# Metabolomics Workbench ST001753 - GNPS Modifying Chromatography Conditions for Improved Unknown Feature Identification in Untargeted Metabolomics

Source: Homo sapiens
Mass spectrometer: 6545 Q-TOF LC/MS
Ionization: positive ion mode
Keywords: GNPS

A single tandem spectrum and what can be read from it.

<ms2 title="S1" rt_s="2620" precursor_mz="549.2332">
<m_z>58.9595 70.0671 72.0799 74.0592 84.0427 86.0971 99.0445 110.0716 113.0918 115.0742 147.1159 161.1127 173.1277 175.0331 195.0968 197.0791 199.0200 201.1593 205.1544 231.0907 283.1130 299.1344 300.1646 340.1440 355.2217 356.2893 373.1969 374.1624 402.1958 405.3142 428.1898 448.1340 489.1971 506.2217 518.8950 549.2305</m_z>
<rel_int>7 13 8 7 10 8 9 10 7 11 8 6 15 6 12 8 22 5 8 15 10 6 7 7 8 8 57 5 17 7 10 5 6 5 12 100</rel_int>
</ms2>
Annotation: Small ions: 147.1159 C11H15+, 99.0445 C5H7O2+, 86.0971 C5H12N+, 74.0592 C3H8NO+, 72.0799 C4H10N+.
